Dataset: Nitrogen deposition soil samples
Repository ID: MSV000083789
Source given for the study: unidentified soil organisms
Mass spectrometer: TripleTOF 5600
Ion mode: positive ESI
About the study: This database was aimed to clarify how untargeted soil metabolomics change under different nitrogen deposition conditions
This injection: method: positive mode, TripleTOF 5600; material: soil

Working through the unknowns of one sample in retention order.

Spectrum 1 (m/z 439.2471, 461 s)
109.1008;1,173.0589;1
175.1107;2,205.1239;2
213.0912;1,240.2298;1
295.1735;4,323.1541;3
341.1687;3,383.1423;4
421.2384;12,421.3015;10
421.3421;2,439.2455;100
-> Precursor loses H2O to 421.2384. Fragments with one fitting formula: 109.1008 C8H13+. No formula scored well. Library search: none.

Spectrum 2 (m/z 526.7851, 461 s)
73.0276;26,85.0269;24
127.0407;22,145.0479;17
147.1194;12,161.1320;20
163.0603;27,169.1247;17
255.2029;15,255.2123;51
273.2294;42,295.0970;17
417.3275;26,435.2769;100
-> Fragments with one fitting formula: 73.0276 C3H5O2+. No formula scored well. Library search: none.

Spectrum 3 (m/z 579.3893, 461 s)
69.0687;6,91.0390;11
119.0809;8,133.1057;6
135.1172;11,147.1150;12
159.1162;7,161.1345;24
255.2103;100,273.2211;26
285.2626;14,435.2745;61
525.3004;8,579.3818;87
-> Fragments with one fitting formula: 135.1172 C10H15+, 119.0809 C4H11N2O2+, 91.0390 C3H7O3+. No formula scored well. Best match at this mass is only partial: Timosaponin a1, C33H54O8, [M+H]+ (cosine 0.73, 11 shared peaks).

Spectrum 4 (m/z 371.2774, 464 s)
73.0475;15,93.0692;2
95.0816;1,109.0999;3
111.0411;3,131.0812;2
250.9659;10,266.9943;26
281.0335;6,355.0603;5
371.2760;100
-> The ion is C19H40NaO5+. This ion alone may not settle the call.

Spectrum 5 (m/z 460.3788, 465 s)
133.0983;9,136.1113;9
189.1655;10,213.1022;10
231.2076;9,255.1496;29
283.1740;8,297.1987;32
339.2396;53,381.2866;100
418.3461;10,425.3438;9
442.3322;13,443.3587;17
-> Ion formula probably C29H50NO3+. Some main peaks are unassigned, so the spectrum may be mixed.

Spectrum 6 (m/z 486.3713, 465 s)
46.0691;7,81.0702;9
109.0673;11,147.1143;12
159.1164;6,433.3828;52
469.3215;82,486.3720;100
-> Fragments with one fitting formula: 159.1164 C12H15+, 81.0702 C6H9+. No formula scored well. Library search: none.

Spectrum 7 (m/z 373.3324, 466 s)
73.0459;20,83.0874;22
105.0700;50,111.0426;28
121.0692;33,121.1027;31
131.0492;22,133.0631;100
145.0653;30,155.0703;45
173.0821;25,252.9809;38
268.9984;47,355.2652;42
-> Fragments with one fitting formula: 105.0700 C8H9+. No formula scored well. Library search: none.

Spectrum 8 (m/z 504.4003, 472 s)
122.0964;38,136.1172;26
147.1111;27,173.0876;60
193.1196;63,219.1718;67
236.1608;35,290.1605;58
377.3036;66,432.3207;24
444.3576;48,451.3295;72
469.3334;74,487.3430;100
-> Fragments with one fitting formula: 122.0964 C8H12N+. No formula scored well. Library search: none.

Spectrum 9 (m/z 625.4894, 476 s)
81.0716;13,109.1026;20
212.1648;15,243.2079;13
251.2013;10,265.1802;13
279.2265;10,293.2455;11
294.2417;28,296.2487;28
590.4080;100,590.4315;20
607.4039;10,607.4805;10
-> Precursor loses H2O to 607.4805. No formula scored well. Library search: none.

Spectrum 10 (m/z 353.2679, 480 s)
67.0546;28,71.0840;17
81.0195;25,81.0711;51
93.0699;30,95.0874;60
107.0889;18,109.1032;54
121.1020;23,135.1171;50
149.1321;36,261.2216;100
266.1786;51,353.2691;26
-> Tentatively the lipid MG 18:3 (C21H36O4, [M+H]+). Estimated probability 0.55.
Fragment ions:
  m/z 67.0546 C5H7+
  m/z 81.0711 C6H9+
  m/z 93.0699 C7H9+
  m/z 121.1020 C9H13+
  m/z 135.1171 C10H15+
  m/z 149.1321 C11H17+
  m/z 261.2216 C18H29O+
  m/z 353.2691 precursor

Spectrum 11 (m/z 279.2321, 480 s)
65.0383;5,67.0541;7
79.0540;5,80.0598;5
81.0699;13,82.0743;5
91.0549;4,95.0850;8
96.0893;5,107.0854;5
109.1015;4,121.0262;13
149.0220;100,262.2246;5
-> The ion is C18H31O2+. Some main peaks are unassigned, so the spectrum may be mixed.

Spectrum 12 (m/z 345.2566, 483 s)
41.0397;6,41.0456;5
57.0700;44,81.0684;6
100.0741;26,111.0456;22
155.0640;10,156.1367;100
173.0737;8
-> Fragments with one fitting formula: 57.0700 C4H9+, 41.0397 C3H5+. No formula scored well. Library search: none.

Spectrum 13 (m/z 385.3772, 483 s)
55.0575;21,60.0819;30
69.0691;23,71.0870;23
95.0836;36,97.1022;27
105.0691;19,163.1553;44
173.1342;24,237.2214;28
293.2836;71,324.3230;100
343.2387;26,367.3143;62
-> Fragments with one fitting formula: 163.1553 C6H19N4O+, 97.1022 C7H13+, 69.0691 C5H9+, 60.0819 C3H10N+. No formula scored well. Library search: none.

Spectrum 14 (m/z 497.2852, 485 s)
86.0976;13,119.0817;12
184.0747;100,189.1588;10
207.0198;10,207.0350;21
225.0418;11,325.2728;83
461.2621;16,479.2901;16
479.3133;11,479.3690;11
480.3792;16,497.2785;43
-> Fragments with one fitting formula: 86.0976 C5H12N+. No formula scored well. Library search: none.

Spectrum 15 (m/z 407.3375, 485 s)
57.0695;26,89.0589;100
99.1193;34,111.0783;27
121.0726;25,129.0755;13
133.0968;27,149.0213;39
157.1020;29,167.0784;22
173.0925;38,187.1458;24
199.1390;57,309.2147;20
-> Fragments with one fitting formula: 157.1020 C12H13+, 133.0968 C5H13N2O2+, 89.0589 C4H9O2+, 57.0695 C4H9+. Commonly read as 89.0589 (polyethylene glycol unit), though other structures fit. No formula scored well. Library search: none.
